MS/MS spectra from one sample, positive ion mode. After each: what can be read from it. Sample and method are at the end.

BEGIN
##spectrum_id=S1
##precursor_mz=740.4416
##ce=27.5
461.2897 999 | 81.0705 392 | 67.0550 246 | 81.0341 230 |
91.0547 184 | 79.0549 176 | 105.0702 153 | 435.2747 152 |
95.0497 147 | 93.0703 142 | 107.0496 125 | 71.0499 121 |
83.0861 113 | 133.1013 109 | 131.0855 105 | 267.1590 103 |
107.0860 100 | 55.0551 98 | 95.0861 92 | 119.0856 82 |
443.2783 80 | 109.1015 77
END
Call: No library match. Formula: undetermined. Small ions: 133.1013 C10H13+, 131.0855 C10H11+, 119.0856 C9H11+, 109.1015 C8H13+, 107.0860 C8H11+, 107.0496 C7H7O+, 105.0702 C8H9+, 95.0861 C7H11+, 95.0497 C6H7O+, 93.0703 C7H9+, 91.0547 C7H7+, 83.0861 C6H11+, 81.0705 C6H9+, 81.0341 C5H5O+, 79.0549 C6H7+, 71.0499 C4H7O+. Possible markers: 91.0547 (benzyl or tropylium).

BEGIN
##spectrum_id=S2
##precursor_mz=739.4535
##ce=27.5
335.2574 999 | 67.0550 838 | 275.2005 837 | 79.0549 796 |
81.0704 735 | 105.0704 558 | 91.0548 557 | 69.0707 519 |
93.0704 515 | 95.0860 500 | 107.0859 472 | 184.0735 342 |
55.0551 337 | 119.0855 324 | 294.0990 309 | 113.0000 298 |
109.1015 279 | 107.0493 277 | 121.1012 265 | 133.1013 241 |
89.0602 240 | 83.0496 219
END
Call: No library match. Formula: undetermined. Small ions: 133.1013 C10H13+, 121.1012 C9H13+, 119.0855 C9H11+, 109.1015 C8H13+, 107.0859 C8H11+, 107.0493 C7H7O+, 105.0704 C8H9+, 95.0860 C7H11+, 93.0704 C7H9+, 91.0548 C7H7+, 89.0602 C4H9O2+, 83.0496 C5H7O+, 81.0704 C6H9+, 79.0549 C6H7+. Possible markers: 91.0548 (benzyl or tropylium), 89.0602 (polyethylene glycol unit).

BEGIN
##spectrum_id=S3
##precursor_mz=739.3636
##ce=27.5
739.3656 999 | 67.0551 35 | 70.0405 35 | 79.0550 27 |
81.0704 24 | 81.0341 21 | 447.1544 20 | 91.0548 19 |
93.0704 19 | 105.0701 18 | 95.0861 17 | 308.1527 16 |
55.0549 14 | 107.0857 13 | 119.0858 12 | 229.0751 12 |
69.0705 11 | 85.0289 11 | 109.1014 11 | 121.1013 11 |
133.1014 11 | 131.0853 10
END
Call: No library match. Formula: undetermined. Small ions: 133.1014 C10H13+, 121.1013 C9H13+, 119.0858 C9H11+, 109.1014 C8H13+, 107.0857 C8H11+, 105.0701 C8H9+, 95.0861 C7H11+, 93.0704 C7H9+, 91.0548 C7H7+, 85.0289 C4H5O2+, 81.0704 C6H9+, 81.0341 C5H5O+, 70.0405 C2H4N3+, 69.0705 C5H9+. Possible markers: 91.0548 (benzyl or tropylium).

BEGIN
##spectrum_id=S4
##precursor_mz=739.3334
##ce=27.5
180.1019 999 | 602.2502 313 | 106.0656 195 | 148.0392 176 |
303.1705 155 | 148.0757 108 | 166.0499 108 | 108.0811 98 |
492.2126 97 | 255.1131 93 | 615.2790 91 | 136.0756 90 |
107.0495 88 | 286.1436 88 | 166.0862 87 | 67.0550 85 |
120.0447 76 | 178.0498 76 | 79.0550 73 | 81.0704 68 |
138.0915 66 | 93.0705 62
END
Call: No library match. Formula: undetermined. Small ions: 166.0499 C8H8NO3+, 148.0757 C9H10NO+, 138.0915 C8H12NO+, 136.0756 C8H10NO+, 108.0811 C7H10N+, 107.0495 C7H7O+, 106.0656 C7H8N+, 93.0705 C7H9+, 81.0704 C6H9+, 79.0550 C6H7+.

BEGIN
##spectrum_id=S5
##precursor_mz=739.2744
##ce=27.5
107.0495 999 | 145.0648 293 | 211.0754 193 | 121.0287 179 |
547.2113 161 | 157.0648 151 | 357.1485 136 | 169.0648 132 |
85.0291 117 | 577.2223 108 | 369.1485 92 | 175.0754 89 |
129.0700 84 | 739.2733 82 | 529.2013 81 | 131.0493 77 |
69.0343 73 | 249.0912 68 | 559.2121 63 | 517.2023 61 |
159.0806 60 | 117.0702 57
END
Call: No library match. Formula candidates: C42H43O12+ (score 0.59, explains 96%). Top candidate: [M+H]+ of C42H42O12. Assuming C42H43O12+: peaks explained: 577.2223 C36H33O7+, 559.2121 C36H31O6+, 547.2113 C35H31O6+, 529.2013 C35H29O5+, 517.2023 C34H29O5+, 369.1485 C25H21O3+, 357.1485 C24H21O3+, 249.0912 C17H13O2+, 211.0754 C14H11O2+, 175.0754 C11H11O2+, 169.0648 C12H9O+, 159.0806 C11H11O+, 157.0648 C11H9O+, 145.0648 C10H9O+, 131.0493 C9H7O+, 129.0700 C10H9+, 121.0287 C7H5O2+, 117.0702 C9H9+, 107.0495 C7H7O+, 85.0291 C4H5O2+, 69.0343 C4H5O+. Losses from the precursor: C6H10O5 to 577.2223.

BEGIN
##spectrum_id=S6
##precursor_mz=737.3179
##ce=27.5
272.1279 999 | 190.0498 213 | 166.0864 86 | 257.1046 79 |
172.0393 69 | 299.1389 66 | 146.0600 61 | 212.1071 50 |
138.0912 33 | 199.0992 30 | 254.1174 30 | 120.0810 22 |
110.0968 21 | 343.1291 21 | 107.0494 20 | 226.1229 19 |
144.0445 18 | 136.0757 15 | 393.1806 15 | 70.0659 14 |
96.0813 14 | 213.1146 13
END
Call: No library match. Formula candidates: C41H45N4O9+ (score 0.12, explains 92%). Small ions: 146.0600 C9H8NO+.

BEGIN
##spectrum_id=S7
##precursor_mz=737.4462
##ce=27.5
543.3675 999 | 525.3573 779 = C33H49O5+ | 67.0550 724 = C5H7+ | 81.0704 659 = C6H9+ |
93.0703 607 = C7H9+ | 79.0549 550 = C6H7+ | 91.0547 539 = C7H7+ | 105.0702 487 = C8H9+ |
95.0860 430 = C7H11+ | 131.0856 408 = C10H11+ | 119.0856 375 = C9H11+ | 575.3950 348 = C34H55O7+ (C6H10O5 lost) |
107.0858 347 = C8H11+ | 55.0550 339 = C4H7+ | 145.1011 334 = C11H13+ | 61.0292 311 = C2H5O2+ |
517.3530 302 = C31H49O6+ | 133.1012 285 = C10H13+ | 117.0701 281 = C9H9+ | 69.0706 280 = C5H9+ |
109.1014 280 = C8H13+ | 143.0855 259 = C11H11+
END
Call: Composition C40H65O12+; not identified further.

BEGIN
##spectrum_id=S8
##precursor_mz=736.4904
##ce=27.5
304.2634 999 = C20H34NO+ | 335.2579 392 | 67.0551 214 = C5H7+ | 81.0706 170 = C6H9+ |
95.0861 129 = C7H11+ | 98.0606 102 = C5H8NO+ | 93.0705 95 = C7H9+ | 79.0549 89 = C6H7+ |
55.0551 66 = C4H7+ | 69.0706 65 = C5H9+ | 107.0861 44 = C8H11+ | 91.0547 42 = C7H7+ |
57.0343 37 | 109.1016 35 | 105.0703 34 | 121.1012 32 |
119.0860 28 | 85.0528 24 | 305.2676 23 | 135.1167 20 |
83.0865 18 | 97.1019 14
END
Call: Likely LNAPE 36:6|LNAPE 18:3/N-18:3, CCC=CCC=CCC=CCCCCCCCC(=O)NCCOP(=O)(O)OCC(O)COC(=O)CCCCCCCC=CCC=CCC=CCC or a close isomer (C41H70NO8P, [M+H]+).
Chance of each structure for C41H70NO8P [M+H]+: LNAPE 36:6|LNAPE 18:3/N-18:3, CCC=CCC=CCC=CCCCCCCCC(=O)NCCOP(=O)(O)OCC(O)COC(=O)CCCCCCCC=CCC=CCC=CCC: 0.76; other: 0.24

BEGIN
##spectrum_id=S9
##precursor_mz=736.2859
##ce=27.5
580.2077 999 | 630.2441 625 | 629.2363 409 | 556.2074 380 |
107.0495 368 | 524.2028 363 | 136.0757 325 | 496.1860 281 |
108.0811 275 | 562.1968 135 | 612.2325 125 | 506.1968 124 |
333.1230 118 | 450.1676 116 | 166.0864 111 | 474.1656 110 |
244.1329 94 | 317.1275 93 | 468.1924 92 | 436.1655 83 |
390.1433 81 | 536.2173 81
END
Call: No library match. Formula: undetermined. Small ions: 136.0757 C8H10NO+, 108.0811 C7H10N+, 107.0495 C7H7O+. Possible markers: 136.0757 (tyrosine immonium).

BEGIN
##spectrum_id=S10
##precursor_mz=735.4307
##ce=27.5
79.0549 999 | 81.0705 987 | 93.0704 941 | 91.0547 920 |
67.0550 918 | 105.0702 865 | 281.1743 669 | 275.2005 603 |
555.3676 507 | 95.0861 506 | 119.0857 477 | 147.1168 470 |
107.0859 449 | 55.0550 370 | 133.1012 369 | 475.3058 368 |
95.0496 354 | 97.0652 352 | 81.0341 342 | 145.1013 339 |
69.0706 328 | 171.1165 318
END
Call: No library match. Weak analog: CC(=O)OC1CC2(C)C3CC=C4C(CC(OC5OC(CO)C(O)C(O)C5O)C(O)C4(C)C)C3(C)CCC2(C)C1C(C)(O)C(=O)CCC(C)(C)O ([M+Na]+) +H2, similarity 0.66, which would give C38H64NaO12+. Formula: undetermined. Losses from the precursor: C6H12O6 to 555.3676. Small ions: 147.1168 C11H15+, 145.1013 C11H13+, 133.1012 C10H13+, 119.0857 C9H11+, 107.0859 C8H11+, 105.0702 C8H9+, 97.0652 C6H9O+, 95.0861 C7H11+, 95.0496 C6H7O+, 93.0704 C7H9+, 91.0547 C7H7+, 81.0705 C6H9+, 81.0341 C5H5O+, 79.0549 C6H7+. Possible markers: 91.0547 (benzyl or tropylium).

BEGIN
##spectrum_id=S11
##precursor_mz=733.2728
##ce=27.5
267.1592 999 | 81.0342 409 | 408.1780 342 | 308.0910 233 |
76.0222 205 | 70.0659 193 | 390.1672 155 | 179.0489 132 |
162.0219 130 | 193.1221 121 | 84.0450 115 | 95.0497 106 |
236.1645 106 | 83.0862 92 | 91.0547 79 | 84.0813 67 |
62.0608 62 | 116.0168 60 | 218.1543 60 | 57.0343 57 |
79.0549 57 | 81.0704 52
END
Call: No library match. Formula: undetermined. Small ions: 95.0497 C6H7O+, 91.0547 C7H7+, 84.0813 C5H10N+, 84.0450 C4H6NO+, 83.0862 C6H11+, 81.0704 C6H9+, 81.0342 C5H5O+, 79.0549 C6H7+.

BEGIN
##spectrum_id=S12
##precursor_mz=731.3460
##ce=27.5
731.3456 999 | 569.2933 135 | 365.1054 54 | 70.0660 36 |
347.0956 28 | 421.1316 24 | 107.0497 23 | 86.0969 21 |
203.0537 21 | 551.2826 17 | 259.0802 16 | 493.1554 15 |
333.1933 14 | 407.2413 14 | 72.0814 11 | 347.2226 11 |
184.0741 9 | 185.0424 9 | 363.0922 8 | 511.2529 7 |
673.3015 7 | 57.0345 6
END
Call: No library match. Formula: undetermined. Losses from the precursor: C6H10O5 to 569.2933, C12H20O10 to 407.2413. Small ions: 107.0497 C7H7O+, 86.0969 C5H12N+, 72.0814 C4H10N+.

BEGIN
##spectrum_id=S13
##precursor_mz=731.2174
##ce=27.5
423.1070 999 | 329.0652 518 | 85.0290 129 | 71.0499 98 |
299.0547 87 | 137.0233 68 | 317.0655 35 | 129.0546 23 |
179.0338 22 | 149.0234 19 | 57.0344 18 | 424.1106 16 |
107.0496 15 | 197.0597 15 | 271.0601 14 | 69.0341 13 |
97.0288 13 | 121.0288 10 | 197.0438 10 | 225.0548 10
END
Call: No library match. Formula: undetermined. Small ions: 137.0233 C7H5O3+, 85.0290 C4H5O2+.

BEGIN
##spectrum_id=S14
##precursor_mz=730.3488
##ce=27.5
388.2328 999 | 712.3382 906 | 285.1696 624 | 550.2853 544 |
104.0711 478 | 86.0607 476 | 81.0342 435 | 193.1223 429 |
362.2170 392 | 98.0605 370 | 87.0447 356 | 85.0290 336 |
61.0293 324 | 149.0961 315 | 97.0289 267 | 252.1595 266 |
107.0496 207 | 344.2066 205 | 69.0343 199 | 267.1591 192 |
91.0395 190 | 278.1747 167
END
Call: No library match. Formula candidates: C44H48N3O7+ (score 0.75, explains 83%). Top candidate: [M+H]+ of C44H47N3O7. Assuming C44H48N3O7+: peaks explained: 712.3382 C44H46N3O6+, 550.2853 C38H36N3O+, 388.2328 C19H34NO7+, 285.1696 C15H25O5+, 267.1591 C15H23O4+, 252.1595 C14H22NO3+, 193.1223 C12H17O2+, 149.0961 C10H13O+, 107.0496 C7H7O+, 104.0711 C4H10NO2+, 98.0605 C5H8NO+, 97.0289 C5H5O2+, 91.0395 C3H7O3+, 87.0447 C4H7O2+, 86.0607 C4H8NO+, 85.0290 C4H5O2+, 81.0342 C5H5O+, 69.0343 C4H5O+, 61.0293 C2H5O2+.

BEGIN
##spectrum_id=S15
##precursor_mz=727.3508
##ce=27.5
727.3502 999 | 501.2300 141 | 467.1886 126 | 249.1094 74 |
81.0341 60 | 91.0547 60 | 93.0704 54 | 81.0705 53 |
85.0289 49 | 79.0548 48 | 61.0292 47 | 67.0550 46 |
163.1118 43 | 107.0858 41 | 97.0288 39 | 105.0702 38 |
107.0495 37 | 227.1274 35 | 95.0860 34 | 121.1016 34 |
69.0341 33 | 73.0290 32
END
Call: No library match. Formula: undetermined. Small ions: 163.1118 C11H15O+, 121.1016 C9H13+, 107.0858 C8H11+, 107.0495 C7H7O+, 105.0702 C8H9+, 97.0288 C5H5O2+, 95.0860 C7H11+, 93.0704 C7H9+, 91.0547 C7H7+, 85.0289 C4H5O2+, 81.0705 C6H9+, 81.0341 C5H5O+, 79.0548 C6H7+, 73.0290 C3H5O2+, 69.0341 C4H5O+. Possible markers: 91.0547 (benzyl or tropylium).

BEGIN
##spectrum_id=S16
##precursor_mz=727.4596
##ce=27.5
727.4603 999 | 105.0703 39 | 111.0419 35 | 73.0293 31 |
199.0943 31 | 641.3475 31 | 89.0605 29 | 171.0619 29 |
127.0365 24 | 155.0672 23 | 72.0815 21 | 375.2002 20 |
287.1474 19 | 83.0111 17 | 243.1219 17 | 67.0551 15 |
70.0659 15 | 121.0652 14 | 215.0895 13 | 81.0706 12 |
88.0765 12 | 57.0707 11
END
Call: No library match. Formula: undetermined. Small ions: 121.0652 C8H9O+, 105.0703 C8H9+, 89.0605 C4H9O2+, 81.0706 C6H9+, 72.0815 C4H10N+. Possible markers: 89.0605 (polyethylene glycol unit).

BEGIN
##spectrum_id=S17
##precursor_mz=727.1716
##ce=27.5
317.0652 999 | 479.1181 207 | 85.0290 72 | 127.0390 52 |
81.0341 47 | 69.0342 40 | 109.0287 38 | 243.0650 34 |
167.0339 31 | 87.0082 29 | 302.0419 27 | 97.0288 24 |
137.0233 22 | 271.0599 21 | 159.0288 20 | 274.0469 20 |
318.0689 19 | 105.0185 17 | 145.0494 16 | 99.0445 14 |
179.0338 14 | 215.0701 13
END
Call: C31H35O20+; most likely C31H34O20 as [M+H]+. No structure assigned.

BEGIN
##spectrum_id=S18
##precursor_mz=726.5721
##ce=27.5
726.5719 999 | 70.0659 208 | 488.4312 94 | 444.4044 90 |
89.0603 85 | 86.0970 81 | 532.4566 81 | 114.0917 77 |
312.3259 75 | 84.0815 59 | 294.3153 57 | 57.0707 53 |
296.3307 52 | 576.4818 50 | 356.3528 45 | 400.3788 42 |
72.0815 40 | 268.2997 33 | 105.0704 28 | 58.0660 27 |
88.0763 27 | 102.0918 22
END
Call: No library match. Formula: undetermined. Small ions: 114.0917 C6H12NO+, 105.0704 C8H9+, 102.0918 C5H12NO+, 89.0603 C4H9O2+, 88.0763 C4H10NO+, 86.0970 C5H12N+, 84.0815 C5H10N+. Possible markers: 89.0603 (polyethylene glycol unit), 84.0815 (lysine or pipecolate immonium).

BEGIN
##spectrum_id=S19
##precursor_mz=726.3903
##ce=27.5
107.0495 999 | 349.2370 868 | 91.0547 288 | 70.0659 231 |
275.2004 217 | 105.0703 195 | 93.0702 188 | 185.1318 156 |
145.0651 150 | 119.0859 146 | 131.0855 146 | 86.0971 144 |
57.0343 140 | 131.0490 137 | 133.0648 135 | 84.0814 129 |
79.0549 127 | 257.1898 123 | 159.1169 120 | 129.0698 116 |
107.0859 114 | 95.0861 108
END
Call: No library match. Formula candidates: C46H52N3O5+ (score 0.11, explains 82%). Small ions: 159.1169 C12H15+, 133.0648 C9H9O+, 131.0855 C10H11+, 129.0698 C10H9+, 119.0859 C9H11+, 107.0859 C8H11+, 107.0495 C7H7O+, 105.0703 C8H9+, 95.0861 C7H11+, 93.0702 C7H9+, 91.0547 C7H7+, 86.0971 C5H12N+, 84.0814 C5H10N+, 79.0549 C6H7+. Possible markers: 91.0547 (benzyl or tropylium).

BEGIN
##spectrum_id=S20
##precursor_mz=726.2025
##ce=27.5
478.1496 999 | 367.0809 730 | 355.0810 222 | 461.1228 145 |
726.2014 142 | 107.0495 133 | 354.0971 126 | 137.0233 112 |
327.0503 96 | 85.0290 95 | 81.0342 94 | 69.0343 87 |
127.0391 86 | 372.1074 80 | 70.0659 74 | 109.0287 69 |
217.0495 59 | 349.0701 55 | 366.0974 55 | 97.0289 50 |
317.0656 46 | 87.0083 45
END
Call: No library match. Formula: undetermined. Small ions: 137.0233 C7H5O3+, 127.0391 C6H7O3+, 109.0287 C6H5O2+, 107.0495 C7H7O+, 85.0290 C4H5O2+, 81.0342 C5H5O+.

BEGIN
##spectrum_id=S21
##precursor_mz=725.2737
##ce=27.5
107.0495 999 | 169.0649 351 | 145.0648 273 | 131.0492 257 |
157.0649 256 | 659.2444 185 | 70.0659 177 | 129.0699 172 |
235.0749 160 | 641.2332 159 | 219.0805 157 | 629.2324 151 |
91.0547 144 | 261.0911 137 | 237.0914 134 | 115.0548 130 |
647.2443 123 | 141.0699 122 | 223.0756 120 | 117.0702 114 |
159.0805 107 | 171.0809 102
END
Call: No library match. Formula: undetermined. Small ions: 159.0805 C11H11O+, 157.0649 C11H9O+, 145.0648 C10H9O+, 141.0699 C11H9+, 131.0492 C9H7O+, 129.0699 C10H9+, 117.0702 C9H9+, 115.0548 C9H7+, 107.0495 C7H7O+, 91.0547 C7H7+.

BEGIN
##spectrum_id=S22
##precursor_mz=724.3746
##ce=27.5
365.2320 999 | 291.1952 683 | 67.0550 245 = C5H7+ | 69.0706 223 = C5H9+ |
79.0548 212 = C6H7+ | 81.0705 203 = C6H9+ | 55.0551 188 = C4H7+ | 223.1326 184 = C13H19O3+ |
93.0703 153 = C7H9+ | 91.0547 142 = C7H7+ | 105.0702 132 = C8H9+ | 97.1016 129 = C7H13+ |
107.0858 126 = C8H11+ | 97.0288 114 = C5H5O2+ | 83.0861 113 = C6H11+ | 81.0341 108 = C5H5O+ |
119.0858 107 = C9H11+ | 125.0962 105 = C8H13O+ | 69.0343 103 = C4H5O+ | 285.1694 102 |
95.0859 98 = C7H11+ | 95.0496 97 = C6H7O+
END
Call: C33H58NO16+; most likely C33H54O16 as [M+NH4]+. No structure assigned.

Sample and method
Study organism: Cucurbita moschata
Mass spectrometer: Q Exactive
Data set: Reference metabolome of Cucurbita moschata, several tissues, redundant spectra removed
